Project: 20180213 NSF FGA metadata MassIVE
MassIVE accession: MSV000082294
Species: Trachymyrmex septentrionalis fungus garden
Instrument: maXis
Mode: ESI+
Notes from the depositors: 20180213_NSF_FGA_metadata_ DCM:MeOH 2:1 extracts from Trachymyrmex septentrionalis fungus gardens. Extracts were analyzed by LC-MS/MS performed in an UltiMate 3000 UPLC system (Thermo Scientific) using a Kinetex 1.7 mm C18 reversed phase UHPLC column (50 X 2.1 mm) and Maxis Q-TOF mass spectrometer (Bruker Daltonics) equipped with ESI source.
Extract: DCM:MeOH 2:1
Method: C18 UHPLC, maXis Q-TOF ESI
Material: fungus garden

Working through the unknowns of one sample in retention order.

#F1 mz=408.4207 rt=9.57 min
116.1111 3
206.0982 2
256.2676 2
284.2980 5
289.2878 1
326.3413 100 C21H44NO+
327.3051 1
327.3453 20
328.3462 2
406.3526 2
406.3987 2
408.4193 32 C27H54NO+ (precursor)
What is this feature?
Best ion formula, uncertain: C27H54NO+. This scan alone may not settle the call. (p = 0.79)

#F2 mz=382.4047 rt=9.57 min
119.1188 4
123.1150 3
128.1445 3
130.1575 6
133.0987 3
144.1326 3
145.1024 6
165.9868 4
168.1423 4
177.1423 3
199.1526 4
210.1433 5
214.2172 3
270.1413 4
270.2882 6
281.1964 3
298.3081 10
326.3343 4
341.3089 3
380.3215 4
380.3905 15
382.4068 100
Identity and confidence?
Ion formula C25H52NO+; adduct and structure open. This scan alone may not settle the call.

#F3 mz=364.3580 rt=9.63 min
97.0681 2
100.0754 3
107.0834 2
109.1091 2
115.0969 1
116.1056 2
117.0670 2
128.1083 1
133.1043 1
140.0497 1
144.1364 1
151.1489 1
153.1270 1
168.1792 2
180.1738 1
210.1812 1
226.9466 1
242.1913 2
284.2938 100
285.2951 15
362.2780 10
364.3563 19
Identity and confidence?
Ranked ion formulas (unconfirmed): C24H46NO+, score 0.65. The first would be C24H45NO as [M+H]+.

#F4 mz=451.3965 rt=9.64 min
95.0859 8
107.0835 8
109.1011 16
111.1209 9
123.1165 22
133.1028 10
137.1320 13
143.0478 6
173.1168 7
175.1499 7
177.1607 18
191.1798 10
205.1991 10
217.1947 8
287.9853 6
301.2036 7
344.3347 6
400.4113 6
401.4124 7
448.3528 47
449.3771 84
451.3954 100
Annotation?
Small ions: 137.1320 C10H17+, 123.1165 C9H15+, 109.1011 C8H13+, 95.0859 C7H11+.

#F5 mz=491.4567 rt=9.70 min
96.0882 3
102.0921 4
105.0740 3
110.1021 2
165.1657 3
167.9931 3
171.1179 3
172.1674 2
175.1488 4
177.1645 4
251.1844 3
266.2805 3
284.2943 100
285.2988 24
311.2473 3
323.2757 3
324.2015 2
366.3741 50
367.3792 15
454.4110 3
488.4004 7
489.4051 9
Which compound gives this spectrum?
Ranked ion formulas (unconfirmed): C31H59N2O2+, score 0.35.

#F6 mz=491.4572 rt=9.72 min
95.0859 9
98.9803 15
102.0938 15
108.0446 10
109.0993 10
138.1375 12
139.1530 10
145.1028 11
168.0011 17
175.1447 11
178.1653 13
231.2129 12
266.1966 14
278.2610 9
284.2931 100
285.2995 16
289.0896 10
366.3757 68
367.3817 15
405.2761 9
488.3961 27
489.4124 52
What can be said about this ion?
Small ions: 95.0859 C7H11+.

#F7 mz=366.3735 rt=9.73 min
95.0868 2
99.0817 1
102.0911 2
109.1061 2
114.0876 1
116.1080 2
121.0981 2
130.1254 1
139.1138 2
149.1340 2
163.1454 1
166.9852 1
177.1600 1
199.9667 3
200.1988 2
284.2304 1
284.2961 100 C18H38NO+
285.2999 17
286.3015 2
364.2980 3
364.3592 6
366.3721 19 C24H48NO+ (precursor)
Which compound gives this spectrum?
Likely N-cyclohexyloctadecanamide, CCCCCCCCCCCCCCCCCC(=O)NC1CCCCC1 or a close isomer (C24H47NO, [M+H]+). (p = 0.76).
Ranked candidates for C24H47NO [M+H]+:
  0.76 N-cyclohexyloctadecanamide, CCCCCCCCCCCCCCCCCC(=O)NC1CCCCC1
  0.24 none of these

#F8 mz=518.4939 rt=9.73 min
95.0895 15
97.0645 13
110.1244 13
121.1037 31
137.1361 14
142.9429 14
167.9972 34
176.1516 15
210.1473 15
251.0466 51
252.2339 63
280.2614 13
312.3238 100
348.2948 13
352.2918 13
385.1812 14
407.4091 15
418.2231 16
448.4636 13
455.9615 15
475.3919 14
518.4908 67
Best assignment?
Best ion formula, uncertain: C34H64NO2+. This scan alone may not settle the call. Some main peaks are unassigned, so the spectrum may be mixed.

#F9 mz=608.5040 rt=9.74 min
113.1037 5
131.0863 11 C10H11+
159.1162 10 C12H15+
163.1506 5
173.1327 100 C13H17+
174.1385 19
177.1625 5 C13H21+
185.1314 6 C14H17+
215.2076 6
256.2206 7
257.2280 11 C19H29+
308.2966 37 C20H38NO+
309.2987 14
310.3132 28
311.3289 7 C21H43O+
324.2940 8
326.3107 40
327.3210 8
362.3394 8 C24H44NO+
591.5298 6
605.4655 11
608.5034 14 C40H66NO3+ (precursor)
Identity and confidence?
Best ion formula, uncertain: C40H66NO3+. (p = 0.57)

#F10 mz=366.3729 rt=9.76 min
103.0965 2
111.0804 2
145.0557 2
154.1288 2
158.1555 2
176.1094 2
199.9638 3
214.2217 2
240.8315 2
247.2320 2
257.9590 2
261.1679 2
282.2802 2
283.2840 2
284.2945 100 C18H38NO+
284.3344 2
285.2482 2
285.3000 29
286.2879 2
302.3132 2
364.3578 10
366.3742 26 C24H48NO+ (precursor)
Identity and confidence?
Tentatively N-cyclohexyloctadecanamide, CCCCCCCCCCCCCCCCCC(=O)NC1CCCCC1 or a related isomer (C24H47NO, [M+H]+). (p = 0.62).
Ranked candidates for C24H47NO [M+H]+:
  0.62 N-cyclohexyloctadecanamide, CCCCCCCCCCCCCCCCCC(=O)NC1CCCCC1
  0.38 none of these

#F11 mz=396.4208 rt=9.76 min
102.0891 4
125.1314 4 C9H17+
130.0696 4
130.1578 7 C8H20N+
131.0809 3
137.1379 4
142.1298 3
156.1728 4
158.1886 3 C10H24N+
187.1448 3
214.8909 4
256.2627 6 C16H34NO+
268.9726 3
312.3307 11
313.3253 3
323.2484 3
326.3417 38 C21H44NO+
327.3498 15
366.4175 5
380.3080 4
394.4010 14
396.4196 100 C26H54NO+ (precursor)
Which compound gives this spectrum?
Ion C26H54NO+, likely [M+H]+ of C26H53NO; structure open. (p = 0.74).
Ranked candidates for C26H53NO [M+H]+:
  0.15 N-decylhexadecanamide, CCCCCCCCCCCCCCCC(=O)NCCCCCCCCCC
  0.05 N-hexylicosanamide, CCCCCCCCCCCCCCCCCCCC(=O)NCCCCCC
  0.05 amylamine-C21:0, CCCCCCCCCCCCCCCCCCCCC(=O)NCCCCC
  0.75 none of these

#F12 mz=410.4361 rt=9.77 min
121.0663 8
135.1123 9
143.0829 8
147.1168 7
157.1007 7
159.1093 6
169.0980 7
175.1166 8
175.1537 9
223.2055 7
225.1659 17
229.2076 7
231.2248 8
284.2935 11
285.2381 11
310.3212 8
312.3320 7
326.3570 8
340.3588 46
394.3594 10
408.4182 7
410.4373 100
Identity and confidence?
Best ion formula, uncertain: C27H56NO+.

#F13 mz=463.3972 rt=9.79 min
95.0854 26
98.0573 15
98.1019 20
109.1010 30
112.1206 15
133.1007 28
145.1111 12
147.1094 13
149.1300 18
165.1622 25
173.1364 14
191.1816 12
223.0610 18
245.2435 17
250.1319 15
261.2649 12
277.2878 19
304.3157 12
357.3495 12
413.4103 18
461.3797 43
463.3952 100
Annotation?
Small ions: 133.1007 C10H13+, 109.1010 C8H13+, 95.0854 C7H11+.

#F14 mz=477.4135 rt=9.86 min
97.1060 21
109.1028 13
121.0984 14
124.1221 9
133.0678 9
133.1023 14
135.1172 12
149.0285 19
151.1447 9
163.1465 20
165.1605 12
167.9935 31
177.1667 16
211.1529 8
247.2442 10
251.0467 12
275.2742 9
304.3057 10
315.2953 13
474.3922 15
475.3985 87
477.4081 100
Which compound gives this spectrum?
Small ions: 135.1172 C10H15+.

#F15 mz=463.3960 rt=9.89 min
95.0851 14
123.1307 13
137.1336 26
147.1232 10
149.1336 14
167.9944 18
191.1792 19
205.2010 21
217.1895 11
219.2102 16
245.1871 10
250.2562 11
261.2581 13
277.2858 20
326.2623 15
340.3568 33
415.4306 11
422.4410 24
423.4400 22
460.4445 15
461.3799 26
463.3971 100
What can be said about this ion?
Small ions: 147.1232 C5H15N4O+, 95.0851 C7H11+.
